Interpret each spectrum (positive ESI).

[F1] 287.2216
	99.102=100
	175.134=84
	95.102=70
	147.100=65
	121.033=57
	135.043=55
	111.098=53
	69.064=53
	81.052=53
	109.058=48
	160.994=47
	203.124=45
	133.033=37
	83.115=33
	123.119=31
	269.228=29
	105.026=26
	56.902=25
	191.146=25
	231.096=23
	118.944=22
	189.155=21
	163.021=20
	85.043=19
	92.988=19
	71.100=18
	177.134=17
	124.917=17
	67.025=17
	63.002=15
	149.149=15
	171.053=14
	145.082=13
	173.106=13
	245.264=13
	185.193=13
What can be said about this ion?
Best ion formula, uncertain: C16H31O4+. Much of the strong signal is not assigned to this ion. Observed at 41.9 min.

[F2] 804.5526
	621.533=100 C39H74O3P+
	184.078=58
	745.519=41
	599.441=16 C34H64O6P+
	551.341=12
	146.930=8
	607.312=6
	203.124=5
	70.960=5
	720.160=5
	467.808=5
	184.856=4
	663.325=4
	414.397=4
	185.234=3
	182.077=3
	758.270=3
	95.007=3
	297.062=3
	313.174=3
	301.000=3
	533.455=2
	701.798=2
	559.088=2
	495.345=2
	591.413=2
	418.263=2
	468.908=2
	84.867=2
	109.135=2
	478.405=2
	250.185=2
	440.017=2
	670.462=2
	718.343=2
	746.691=2
Which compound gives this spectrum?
Best ion formula, uncertain: C46H79NO8P+. Estimated probability 0.57. Observed at 41.9 min.

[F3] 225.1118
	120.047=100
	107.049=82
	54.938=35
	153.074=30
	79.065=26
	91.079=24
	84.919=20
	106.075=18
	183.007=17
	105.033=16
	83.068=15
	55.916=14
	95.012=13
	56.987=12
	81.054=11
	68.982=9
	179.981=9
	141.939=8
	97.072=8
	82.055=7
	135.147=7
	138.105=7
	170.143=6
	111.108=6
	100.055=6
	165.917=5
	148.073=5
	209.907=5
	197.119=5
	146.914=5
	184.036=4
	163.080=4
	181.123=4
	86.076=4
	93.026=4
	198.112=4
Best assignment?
The ion is C12H17O4+. A better scan would help confirm this. Much of the strong signal is not assigned to this ion. Observed at 41.9 min.

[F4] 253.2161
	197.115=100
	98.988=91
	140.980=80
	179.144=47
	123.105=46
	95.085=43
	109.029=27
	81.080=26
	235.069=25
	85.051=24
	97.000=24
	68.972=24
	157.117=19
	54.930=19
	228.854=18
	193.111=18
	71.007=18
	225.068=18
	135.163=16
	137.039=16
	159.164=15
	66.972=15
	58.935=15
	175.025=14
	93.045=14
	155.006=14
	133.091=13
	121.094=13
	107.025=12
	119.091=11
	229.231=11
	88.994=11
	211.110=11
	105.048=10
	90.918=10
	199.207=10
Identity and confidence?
Best ion formula, uncertain: C16H29O2+. Much of the strong signal is not assigned to this ion. Observed at 41.9 min.

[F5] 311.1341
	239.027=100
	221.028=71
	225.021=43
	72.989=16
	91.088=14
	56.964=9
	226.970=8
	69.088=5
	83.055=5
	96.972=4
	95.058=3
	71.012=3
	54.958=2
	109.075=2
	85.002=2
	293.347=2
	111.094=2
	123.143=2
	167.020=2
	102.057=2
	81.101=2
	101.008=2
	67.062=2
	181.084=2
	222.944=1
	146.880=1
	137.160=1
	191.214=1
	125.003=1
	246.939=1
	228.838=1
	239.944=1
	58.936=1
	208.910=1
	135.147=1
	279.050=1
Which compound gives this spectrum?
Reads as siloxane background ion. A better scan would help confirm this. Estimated probability 0.93. Observed at 41.9 min.

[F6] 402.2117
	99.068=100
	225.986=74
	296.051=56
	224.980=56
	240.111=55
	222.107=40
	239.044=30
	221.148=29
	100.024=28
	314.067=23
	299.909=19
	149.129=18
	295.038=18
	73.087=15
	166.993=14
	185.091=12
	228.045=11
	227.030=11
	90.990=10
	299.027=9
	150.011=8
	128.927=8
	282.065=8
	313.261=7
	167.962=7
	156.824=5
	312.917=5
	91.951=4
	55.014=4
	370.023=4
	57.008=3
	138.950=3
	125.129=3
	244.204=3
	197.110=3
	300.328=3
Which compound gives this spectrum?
Reads as siloxane background ion. A better scan would help confirm this. Estimated probability 0.93. Observed at 41.9 min.

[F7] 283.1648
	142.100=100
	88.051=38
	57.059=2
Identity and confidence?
Best ion formula, uncertain: C14H23N2O4+. A better scan would help confirm this. Observed at 41.9 min.

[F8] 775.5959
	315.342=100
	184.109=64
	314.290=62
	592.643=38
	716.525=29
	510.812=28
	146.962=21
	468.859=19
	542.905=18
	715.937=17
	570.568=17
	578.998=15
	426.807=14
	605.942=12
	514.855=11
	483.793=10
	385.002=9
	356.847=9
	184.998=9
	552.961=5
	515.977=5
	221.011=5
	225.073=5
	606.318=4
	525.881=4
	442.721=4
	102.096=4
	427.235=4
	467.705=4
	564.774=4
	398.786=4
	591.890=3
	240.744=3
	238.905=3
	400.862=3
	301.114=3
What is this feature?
Best ion formula, uncertain: C42H84N2O8P+. Much of the strong signal is not assigned to this ion. Observed at 41.9 min.

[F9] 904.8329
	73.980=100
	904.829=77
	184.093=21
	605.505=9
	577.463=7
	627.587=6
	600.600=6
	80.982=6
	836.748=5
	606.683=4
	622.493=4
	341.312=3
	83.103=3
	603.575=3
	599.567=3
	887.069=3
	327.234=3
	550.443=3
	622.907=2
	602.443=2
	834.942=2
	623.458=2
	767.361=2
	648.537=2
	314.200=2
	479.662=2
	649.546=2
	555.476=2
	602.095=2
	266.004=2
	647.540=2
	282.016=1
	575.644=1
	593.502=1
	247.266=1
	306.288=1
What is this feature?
Best ion formula, uncertain: C57H110NO6+. Much of the strong signal is not assigned to this ion. Observed at 41.9 min.

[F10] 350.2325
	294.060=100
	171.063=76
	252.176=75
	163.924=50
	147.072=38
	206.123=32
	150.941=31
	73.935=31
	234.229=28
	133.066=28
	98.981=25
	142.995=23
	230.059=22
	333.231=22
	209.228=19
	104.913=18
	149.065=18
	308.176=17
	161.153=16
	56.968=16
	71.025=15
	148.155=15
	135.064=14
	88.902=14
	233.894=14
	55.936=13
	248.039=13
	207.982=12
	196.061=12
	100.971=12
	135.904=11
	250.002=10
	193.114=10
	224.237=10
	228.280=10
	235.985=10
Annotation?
Best ion formula, uncertain: C20H32NO4+. Much of the strong signal is not assigned to this ion. Observed at 41.9 min.

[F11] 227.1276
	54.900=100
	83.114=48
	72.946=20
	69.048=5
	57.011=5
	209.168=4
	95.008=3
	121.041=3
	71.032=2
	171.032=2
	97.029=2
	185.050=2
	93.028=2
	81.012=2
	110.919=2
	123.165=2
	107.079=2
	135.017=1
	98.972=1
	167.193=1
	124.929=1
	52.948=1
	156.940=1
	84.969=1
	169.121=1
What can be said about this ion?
The ion is C12H19O4+. A better scan would help confirm this. Much of the strong signal is not assigned to this ion. Observed at 41.9 min.

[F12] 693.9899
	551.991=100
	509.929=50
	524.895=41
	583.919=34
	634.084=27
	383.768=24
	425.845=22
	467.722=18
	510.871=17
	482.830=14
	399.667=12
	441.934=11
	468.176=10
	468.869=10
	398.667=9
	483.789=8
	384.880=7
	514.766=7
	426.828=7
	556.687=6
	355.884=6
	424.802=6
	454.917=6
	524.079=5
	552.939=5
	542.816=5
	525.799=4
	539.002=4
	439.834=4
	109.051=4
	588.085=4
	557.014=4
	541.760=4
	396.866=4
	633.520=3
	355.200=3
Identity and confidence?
Reads as inorganic or metal-containing ion. Estimated probability 0.65. Observed at 41.9 min.

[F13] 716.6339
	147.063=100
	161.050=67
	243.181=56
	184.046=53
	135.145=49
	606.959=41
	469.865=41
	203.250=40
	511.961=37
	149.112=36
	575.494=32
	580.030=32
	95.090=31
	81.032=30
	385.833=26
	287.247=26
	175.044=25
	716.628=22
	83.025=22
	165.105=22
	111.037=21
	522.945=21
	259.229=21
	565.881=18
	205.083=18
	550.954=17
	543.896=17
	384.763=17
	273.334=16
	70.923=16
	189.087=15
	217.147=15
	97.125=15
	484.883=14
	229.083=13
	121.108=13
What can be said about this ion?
Best ion formula, uncertain: C49H82NO2+. A better scan would help confirm this. Much of the strong signal is not assigned to this ion. Observed at 41.9 min.

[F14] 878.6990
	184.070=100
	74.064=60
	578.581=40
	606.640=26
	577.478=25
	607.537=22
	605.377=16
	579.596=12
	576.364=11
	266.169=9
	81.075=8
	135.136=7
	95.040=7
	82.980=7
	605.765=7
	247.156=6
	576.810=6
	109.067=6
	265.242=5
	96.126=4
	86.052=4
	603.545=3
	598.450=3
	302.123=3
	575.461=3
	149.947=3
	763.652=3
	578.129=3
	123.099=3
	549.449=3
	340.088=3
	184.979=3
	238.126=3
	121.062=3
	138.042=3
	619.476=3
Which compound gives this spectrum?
Best ion formula, uncertain: C52H97NO7P+. Observed at 41.9 min.

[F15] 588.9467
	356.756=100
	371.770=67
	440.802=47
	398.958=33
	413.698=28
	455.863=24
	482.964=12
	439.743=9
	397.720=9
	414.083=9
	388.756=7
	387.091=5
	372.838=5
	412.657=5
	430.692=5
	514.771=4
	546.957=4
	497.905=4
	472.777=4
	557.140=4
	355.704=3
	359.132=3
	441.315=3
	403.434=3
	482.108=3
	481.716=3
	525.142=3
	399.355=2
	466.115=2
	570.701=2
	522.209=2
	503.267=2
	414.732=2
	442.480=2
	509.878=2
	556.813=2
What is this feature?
Reads as inorganic or metal-containing ion. Estimated probability 0.65. Observed at 41.9 min.

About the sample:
Species: Homo sapiens
MS platform: Orbitrap Eclipse
Method: MS/MS in quadrupole linear ion trap
Material: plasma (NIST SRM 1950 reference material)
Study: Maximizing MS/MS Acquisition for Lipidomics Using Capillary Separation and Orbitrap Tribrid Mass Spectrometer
Tags: lipidomics, nanoLC, tribrid instrument
